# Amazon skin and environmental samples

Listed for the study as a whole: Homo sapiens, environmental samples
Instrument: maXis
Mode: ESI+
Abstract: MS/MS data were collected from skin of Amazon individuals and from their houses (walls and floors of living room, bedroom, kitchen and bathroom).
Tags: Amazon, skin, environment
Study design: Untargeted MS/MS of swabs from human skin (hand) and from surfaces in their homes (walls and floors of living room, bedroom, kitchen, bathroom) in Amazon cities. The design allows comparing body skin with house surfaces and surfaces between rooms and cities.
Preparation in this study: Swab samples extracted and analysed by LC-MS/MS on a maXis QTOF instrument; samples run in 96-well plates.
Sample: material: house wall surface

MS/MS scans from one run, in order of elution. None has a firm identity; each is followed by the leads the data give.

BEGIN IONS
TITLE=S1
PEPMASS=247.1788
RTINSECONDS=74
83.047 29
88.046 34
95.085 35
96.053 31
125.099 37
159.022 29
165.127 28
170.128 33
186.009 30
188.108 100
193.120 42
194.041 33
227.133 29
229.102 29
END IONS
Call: Fragments with one fitting formula: 95.085 C7H11+. Formula: undetermined. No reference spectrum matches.

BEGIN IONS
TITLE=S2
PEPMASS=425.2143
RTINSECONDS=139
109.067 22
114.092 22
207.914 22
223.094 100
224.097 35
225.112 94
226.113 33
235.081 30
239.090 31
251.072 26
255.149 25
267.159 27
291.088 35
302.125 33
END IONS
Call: Tentative composition C20H34NaO8+. A better scan would help confirm this. Some main peaks are unassigned, so the spectrum may be mixed.

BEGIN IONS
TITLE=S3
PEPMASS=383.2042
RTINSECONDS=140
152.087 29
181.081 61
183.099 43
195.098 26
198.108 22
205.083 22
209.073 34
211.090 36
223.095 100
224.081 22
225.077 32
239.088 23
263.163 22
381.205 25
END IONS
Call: Formula: undetermined. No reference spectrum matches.

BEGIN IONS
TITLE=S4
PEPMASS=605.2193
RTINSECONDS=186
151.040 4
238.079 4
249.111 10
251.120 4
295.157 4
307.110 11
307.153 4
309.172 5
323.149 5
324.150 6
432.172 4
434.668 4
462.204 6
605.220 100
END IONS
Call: Tentatively Lyoniresinol 9'-glucoside, COc1cc(C2c3c(cc(OC)c(O)c3OC)CC(CO)C2COC2OC(CO)C(O)C(O)C2O)cc(OC)c1O or a related isomer (C28H38O13, [M+Na]+). (p = 0.62).
Candidates for C28H38O13 [M+Na]+, with the chance of each: Lyoniresinol 9'-glucoside, COc1cc(C2c3c(cc(OC)c(O)c3OC)CC(CO)C2COC2OC(CO)C(O)C(O)C2O)cc(OC)c1O: 62% | not listed: 38%
Peaks: m/z 605.220 C28H38NaO13+ (precursor) | m/z 238.079 C19H10+• | m/z 151.040 C8H7O3+

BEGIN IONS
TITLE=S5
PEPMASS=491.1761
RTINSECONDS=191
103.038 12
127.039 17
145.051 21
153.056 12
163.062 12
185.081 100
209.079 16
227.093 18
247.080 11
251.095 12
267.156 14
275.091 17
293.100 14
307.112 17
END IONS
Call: Fragments with one fitting formula: 103.038 C4H7O3+. Formula: undetermined. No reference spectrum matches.

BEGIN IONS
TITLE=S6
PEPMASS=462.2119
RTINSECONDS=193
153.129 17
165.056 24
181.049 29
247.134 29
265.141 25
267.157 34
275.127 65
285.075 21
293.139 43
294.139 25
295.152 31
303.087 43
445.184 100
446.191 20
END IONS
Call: Tentative composition C24H32NO8+. (p = 0.57).
Peaks: m/z 446.191 C24H30O8+• | m/z 445.184 C24H29O8+ | m/z 303.087 C16H15O6+ | m/z 295.152 C16H23O5+ | m/z 294.139 C23H18+• | m/z 293.139 C16H21O5+ | m/z 285.075 C16H13O5+ | m/z 275.127 C16H19O4+ | m/z 247.134 C15H19O3+ | m/z 181.049 C9H9O4+ | m/z 165.056 C9H9O3+

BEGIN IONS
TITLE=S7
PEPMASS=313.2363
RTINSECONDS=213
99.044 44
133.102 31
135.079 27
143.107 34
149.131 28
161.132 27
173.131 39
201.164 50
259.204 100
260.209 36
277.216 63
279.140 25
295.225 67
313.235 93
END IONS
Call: Tentative composition C18H33O4+. A better scan would help confirm this. (p = 0.80).
Peaks: m/z 313.235 C18H33O4+ (precursor) | m/z 295.225 C18H31O3+ | m/z 277.216 C18H29O2+ | m/z 259.204 C18H27O+ | m/z 201.164 C15H21+ | m/z 161.132 C12H17+ | m/z 143.107 C8H15O2+ | m/z 133.102 C10H13+ | m/z 99.044 C5H7O2+

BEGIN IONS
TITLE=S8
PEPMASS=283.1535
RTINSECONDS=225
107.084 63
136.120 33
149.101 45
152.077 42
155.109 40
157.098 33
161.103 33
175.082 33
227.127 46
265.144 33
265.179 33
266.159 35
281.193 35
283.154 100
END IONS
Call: Composition C15H23O5+; not identified further. A better scan would help confirm this. Some main peaks are unassigned, so the spectrum may be mixed.

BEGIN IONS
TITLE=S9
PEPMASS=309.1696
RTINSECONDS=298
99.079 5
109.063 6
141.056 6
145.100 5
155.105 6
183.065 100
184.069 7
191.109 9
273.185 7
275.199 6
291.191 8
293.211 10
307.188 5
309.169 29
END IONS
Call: Tentative composition C17H25O5+. (p = 0.59).
Candidates for C17H24O5 [M+H]+, with the chance of each: Neovasinin, CCC(C)C=C(C)C1OCc2c(oc(=O)c(C)c2O)C1(C)O: 29% | not listed: 71%
Peaks: m/z 309.169 C17H25O5+ (precursor) | m/z 183.065 C9H11O4+ | m/z 145.100 C11H13+

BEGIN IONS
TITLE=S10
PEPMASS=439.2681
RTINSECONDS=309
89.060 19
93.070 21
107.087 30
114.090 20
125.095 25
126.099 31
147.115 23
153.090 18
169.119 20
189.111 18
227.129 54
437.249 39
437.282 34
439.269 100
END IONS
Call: Fragments with one fitting formula: 93.070 C7H9+, 89.060 C4H9O2+. Formula: undetermined. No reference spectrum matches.

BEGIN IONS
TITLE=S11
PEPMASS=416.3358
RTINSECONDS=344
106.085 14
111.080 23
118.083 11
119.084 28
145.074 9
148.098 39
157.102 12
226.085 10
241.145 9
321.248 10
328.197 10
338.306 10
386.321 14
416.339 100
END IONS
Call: Fragments with one fitting formula: 157.102 C12H13+. Formula: undetermined. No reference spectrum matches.

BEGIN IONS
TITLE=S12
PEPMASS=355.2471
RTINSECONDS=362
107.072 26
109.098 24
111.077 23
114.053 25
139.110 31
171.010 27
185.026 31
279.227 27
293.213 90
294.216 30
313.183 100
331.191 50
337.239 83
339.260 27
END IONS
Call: Tentative composition C20H35O5+. A better scan would help confirm this. Some main peaks are unassigned, so the spectrum may be mixed.

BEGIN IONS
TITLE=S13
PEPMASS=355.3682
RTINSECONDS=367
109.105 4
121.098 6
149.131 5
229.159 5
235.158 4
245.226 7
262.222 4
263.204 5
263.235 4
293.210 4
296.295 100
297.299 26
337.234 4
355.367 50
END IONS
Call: Tentative composition C22H47N2O+. (p = 0.57).
Candidates for C22H47N2O [M]+, with the chance of each: 3-(hexadecanoylamino)propyl-trimethylazanium, CCCCCCCCCCCCCCCC(=O)NCCC[N+](C)(C)C: 30% | not listed: 70%
Peaks: m/z 355.367 C22H47N2O+ (precursor) | m/z 296.295 C19H38NO+

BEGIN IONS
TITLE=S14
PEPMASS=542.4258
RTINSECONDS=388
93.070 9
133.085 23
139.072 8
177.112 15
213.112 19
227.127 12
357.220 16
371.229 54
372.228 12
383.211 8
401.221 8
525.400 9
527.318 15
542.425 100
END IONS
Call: Neutral losses: NH3 to 525.400. Fragments with one fitting formula: 93.070 C7H9+. Formula: undetermined. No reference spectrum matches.

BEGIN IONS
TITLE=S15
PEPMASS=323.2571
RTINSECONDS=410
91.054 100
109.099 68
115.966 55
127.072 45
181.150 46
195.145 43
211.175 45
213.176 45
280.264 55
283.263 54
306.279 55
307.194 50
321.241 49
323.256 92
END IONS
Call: Tentative composition C20H35O3+. Another ion of the same compound would help confirm this. Some main peaks are unassigned, so the spectrum may be mixed.

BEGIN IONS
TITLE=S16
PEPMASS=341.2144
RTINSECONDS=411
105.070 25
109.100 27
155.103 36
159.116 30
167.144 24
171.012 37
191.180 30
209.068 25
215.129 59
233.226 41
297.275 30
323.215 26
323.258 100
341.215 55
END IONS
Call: Fragments with one fitting formula: 167.144 C11H19O+, 105.070 C8H9+. Formula: undetermined. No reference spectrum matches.

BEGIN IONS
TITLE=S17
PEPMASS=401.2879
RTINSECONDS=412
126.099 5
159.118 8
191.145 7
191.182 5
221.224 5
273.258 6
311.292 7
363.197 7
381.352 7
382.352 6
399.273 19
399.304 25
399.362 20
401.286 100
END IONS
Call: Neutral losses: C6H12O6 to 221.224. Formula: undetermined. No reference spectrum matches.

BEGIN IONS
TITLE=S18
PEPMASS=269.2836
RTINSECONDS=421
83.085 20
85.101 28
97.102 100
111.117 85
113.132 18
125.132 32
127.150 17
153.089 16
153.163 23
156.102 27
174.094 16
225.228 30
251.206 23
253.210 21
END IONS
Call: Composition C18H37O+; not identified further.

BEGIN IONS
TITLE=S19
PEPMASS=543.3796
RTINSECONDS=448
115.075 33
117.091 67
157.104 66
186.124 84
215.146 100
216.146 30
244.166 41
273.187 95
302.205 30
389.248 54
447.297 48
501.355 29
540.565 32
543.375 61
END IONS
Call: Formula: undetermined. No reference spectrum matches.

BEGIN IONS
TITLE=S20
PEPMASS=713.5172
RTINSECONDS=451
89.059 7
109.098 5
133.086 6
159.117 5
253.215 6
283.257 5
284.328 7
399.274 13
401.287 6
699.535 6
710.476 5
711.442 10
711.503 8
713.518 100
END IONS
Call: Fragments with one fitting formula: 159.117 C12H15+, 133.086 C6H13O3+, 89.059 C4H9O2+. Formula: undetermined. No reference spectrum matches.

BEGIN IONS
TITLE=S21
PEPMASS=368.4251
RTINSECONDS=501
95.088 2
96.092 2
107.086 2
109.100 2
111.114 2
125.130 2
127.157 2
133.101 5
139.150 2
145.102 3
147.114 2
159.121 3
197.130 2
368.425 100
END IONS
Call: Fragments with one fitting formula: 145.102 C11H13+, 133.101 C10H13+, 107.086 C8H11+. Formula: undetermined. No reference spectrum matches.
